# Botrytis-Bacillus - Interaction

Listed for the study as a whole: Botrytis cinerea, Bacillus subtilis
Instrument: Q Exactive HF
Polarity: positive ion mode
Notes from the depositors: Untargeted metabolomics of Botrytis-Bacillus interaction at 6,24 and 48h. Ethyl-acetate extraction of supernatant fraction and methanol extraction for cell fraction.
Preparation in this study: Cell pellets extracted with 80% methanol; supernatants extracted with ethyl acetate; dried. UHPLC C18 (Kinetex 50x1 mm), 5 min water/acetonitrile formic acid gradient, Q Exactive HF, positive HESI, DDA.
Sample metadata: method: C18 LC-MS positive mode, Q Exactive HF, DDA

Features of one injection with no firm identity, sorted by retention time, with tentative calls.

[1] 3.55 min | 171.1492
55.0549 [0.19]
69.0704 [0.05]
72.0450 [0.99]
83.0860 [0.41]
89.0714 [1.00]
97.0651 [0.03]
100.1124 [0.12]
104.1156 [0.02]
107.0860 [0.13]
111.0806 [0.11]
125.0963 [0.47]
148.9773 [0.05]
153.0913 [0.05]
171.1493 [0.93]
Tentatively 3-Cyclohexyl-1,1-dimethylurea, CN(C)C(=O)NC1CCCCC1 or a related isomer (C9H18N2O, [M+H]+).
Chance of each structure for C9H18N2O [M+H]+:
- 3-Cyclohexyl-1,1-dimethylurea, CN(C)C(=O)NC1CCCCC1: 32%
- other: 68%
Assigned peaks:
- 171.1493 C9H19N2O+ (precursor)
- 125.0963 C8H13O+ loss of CH6N2
- 111.0806 C7H11O+ loss of C2H8N2
- 107.0860 C8H11+ loss of CH8N2O
- 100.1124 C6H14N+ loss of C3H5NO
- 89.0714 C3H9N2O+ loss of C6H10
- 83.0860 C6H11+ loss of C3H8N2O
- 72.0450 C3H6NO+ loss of C6H13N
- 69.0704 C5H9+ loss of C4H10N2O
- 55.0549 C4H7+ loss of C5H12N2O

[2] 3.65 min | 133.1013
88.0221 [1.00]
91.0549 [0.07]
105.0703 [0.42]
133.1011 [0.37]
Composition C10H13+; not identified further. Some main peaks are unassigned, so the spectrum may be mixed.

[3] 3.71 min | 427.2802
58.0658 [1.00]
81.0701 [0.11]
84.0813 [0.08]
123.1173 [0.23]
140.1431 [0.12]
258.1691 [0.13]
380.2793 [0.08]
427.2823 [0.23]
Likely formula C22H38N2O6 ([M+H]+, ion C22H39N2O6+).
Assigned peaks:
- 427.2823 C22H39N2O6+ (precursor)
- 140.1431 C9H18N+
- 123.1173 C9H15+
- 84.0813 C5H10N+
- 81.0701 C6H9+
- 58.0658 C3H8N+

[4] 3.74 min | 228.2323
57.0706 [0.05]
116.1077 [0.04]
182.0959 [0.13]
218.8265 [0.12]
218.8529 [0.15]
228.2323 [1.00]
Best ion formula, uncertain: C14H30NO+.

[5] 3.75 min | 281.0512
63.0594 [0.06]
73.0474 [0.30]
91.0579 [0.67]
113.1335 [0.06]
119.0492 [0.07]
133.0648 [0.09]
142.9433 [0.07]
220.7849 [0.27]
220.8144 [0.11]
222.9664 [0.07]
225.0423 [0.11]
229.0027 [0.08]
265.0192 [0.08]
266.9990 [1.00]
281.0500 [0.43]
Reads as siloxane background ion.

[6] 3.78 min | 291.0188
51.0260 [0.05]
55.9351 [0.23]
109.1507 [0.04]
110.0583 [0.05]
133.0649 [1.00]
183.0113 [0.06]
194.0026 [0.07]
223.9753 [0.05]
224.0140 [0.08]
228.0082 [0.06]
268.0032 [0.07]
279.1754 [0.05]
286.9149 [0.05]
Likely iron adduct ion: FeC13H12N2ONa+.

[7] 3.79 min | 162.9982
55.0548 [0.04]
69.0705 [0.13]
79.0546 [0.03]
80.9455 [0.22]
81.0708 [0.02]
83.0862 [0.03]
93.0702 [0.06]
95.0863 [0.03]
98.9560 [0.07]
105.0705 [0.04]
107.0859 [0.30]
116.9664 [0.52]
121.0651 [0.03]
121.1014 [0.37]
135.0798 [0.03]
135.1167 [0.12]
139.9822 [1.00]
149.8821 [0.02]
Reads as inorganic or metal-containing ion. This scan alone may not settle the call.

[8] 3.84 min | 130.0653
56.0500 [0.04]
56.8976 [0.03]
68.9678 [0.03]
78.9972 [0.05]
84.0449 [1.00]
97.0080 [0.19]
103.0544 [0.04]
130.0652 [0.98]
Best ion formula, uncertain: C9H8N+. Some main peaks are unassigned, so the spectrum may be mixed.

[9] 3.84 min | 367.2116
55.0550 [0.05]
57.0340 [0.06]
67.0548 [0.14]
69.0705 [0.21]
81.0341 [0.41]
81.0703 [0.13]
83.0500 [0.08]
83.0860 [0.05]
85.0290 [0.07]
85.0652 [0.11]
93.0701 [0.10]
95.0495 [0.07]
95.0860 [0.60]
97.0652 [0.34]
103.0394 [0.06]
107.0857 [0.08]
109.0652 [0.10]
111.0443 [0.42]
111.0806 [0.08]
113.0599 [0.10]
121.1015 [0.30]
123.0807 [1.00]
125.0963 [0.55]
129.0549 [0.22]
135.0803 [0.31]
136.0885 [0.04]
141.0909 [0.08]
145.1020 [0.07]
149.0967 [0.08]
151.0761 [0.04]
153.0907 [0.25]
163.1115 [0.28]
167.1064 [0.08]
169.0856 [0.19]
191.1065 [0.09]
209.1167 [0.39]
Likely formula C20H30O6 ([M+H]+, ion C20H31O6+).
Chance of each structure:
- Botcinin E, CCCCC(O)C=CC(=O)OC1C(C)OC2(C)C(O)C(C)C(=O)OC2C1C as [M+H-H2O]+: 9%
- CCCCC(O)C=CC(=O)OC1C(C)OC2(CO)CC(C)C(=O)OC2C1C as [M+H-H2O]+: 9%
- CCCC=CC=CC(=O)OC1C(C)OC2(C)C(O)C(C)C(=O)OC2C1C as [M+H]+ (in silico): 8%
- Botcinins D, CCCCC(O)C=CC(=O)OC1C(C)OC2(C)C=C(C)C(=O)OC2C1C as [M+H]+: 4%
- other: 70%
Assigned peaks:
- 191.1065 C12H15O2+ loss of C8H16O4
- 169.0856 C9H13O3+ loss of C11H18O3
- 167.1064 C10H15O2+
- 163.1115 C11H15O+
- 153.0907 C9H13O2+
- 151.0761 C9H11O2+
- 149.0967 C10H13O+
- 145.1020 C11H13+
- 141.0909 C8H13O2+
- 135.0803 C9H11O+
- 129.0549 C6H9O3+
- 125.0963 C8H13O+
- 123.0807 C8H11O+
- 121.1015 C9H13+
- 113.0599 C6H9O2+
- 111.0806 C7H11O+
- 111.0443 C6H7O2+
- 109.0652 C7H9O+
- 107.0857 C8H11+
- 103.0394 C4H7O3+
- 97.0652 C6H9O+
- 95.0860 C7H11+
- 95.0495 C6H7O+
- 93.0701 C7H9+
- 85.0652 C5H9O+
- 85.0290 C4H5O2+
- 83.0860 C6H11+
- 83.0500 C5H7O+
- 81.0703 C6H9+
- 81.0341 C5H5O+
- 69.0705 C5H9+
- 67.0548 C5H7+
- 57.0340 C3H5O+
- 55.0550 C4H7+

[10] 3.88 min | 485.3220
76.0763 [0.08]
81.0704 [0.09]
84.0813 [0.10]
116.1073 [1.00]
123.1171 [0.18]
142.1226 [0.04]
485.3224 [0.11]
Best ion formula, uncertain: C25H45N2O7+.
Assigned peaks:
- 485.3224 C25H45N2O7+ (precursor)
- 142.1226 C8H16NO+
- 123.1171 C9H15+
- 116.1073 C6H14NO+
- 84.0813 C5H10N+
- 81.0704 C6H9+
- 76.0763 C3H10NO+

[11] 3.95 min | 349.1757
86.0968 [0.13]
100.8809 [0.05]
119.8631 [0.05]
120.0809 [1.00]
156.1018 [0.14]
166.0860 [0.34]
Likely formula C18H24N2O5 ([M+H]+, ion C18H25N2O5+). Likely class: Carboxylic acids and derivatives.
Assigned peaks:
- 166.0860 C9H12NO2+ loss of C9H13NO3
- 156.1018 C8H14NO2+ loss of C10H11NO3
- 120.0809 C8H10N+
- 86.0968 C5H12N+

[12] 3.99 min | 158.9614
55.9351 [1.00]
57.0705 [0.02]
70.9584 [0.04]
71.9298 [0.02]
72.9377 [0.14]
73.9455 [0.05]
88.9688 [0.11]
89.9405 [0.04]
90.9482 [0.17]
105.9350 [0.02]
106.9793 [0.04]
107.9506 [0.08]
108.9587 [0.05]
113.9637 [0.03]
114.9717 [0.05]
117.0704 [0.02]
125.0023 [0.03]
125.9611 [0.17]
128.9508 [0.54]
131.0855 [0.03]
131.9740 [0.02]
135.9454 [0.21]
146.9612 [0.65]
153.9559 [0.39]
Reads as inorganic or metal-containing ion.

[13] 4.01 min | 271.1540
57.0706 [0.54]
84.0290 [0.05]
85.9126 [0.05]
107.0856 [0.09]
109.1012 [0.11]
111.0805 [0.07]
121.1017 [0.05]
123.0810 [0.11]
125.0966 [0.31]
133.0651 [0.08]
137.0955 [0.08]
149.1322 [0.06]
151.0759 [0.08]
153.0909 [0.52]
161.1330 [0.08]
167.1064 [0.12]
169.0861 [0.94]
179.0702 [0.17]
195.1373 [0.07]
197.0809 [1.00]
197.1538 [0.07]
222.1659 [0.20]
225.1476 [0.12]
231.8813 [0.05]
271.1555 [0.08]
Likely formula C14H22O5 ([M+H]+, ion C14H23O5+).
Assigned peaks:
- 271.1555 C14H23O5+ (precursor)
- 197.1538 C12H21O2+ loss of C2H2O3
- 197.0809 C10H13O4+ loss of C4H10O
- 169.0861 C9H13O3+ loss of C5H10O2
- 167.1064 C10H15O2+ loss of C4H8O3
- 161.1330 C12H17+ loss of C2H6O5
- 153.0909 C9H13O2+ loss of C5H10O3
- 151.0759 C9H11O2+ loss of C5H12O3
- 149.1322 C11H17+ loss of C3H6O5
- 133.0651 C9H9O+ loss of C5H14O4
- 125.0966 C8H13O+ loss of C6H10O4
- 123.0810 C8H11O+ loss of C6H12O4
- 121.1017 C9H13+ loss of C5H10O5
- 111.0805 C7H11O+ loss of C7H12O4
- 109.1012 C8H13+ loss of C6H10O5
- 107.0856 C8H11+ loss of C6H12O5
- 57.0706 C4H9+

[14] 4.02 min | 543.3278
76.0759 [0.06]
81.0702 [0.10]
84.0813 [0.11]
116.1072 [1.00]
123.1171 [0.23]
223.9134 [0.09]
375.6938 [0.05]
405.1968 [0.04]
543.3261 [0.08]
Tentative formulas, best first: C27H47N2O9+ 0.77. Assuming C27H47N2O9+: fragments: 123.1171 C9H15+, 116.1072 C6H14NO+, 84.0813 C5H10N+, 81.0702 C6H9+, 76.0759 C3H10NO+.

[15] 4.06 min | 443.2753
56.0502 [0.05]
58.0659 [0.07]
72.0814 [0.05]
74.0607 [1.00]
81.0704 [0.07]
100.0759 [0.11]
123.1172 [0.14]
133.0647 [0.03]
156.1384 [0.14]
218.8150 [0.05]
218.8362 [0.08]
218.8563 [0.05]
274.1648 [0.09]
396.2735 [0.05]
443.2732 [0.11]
Likely formula C22H38N2O7 ([M+H]+, ion C22H39N2O7+).
Assigned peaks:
- 443.2732 C22H39N2O7+ (precursor)
- 274.1648 C13H24NO5+ loss of C9H15NO2
- 156.1384 C9H18NO+
- 123.1172 C9H15+
- 100.0759 C5H10NO+
- 81.0704 C6H9+
- 74.0607 C3H8NO+
- 72.0814 C4H10N+
- 58.0659 C3H8N+
- 56.0502 C3H6N+
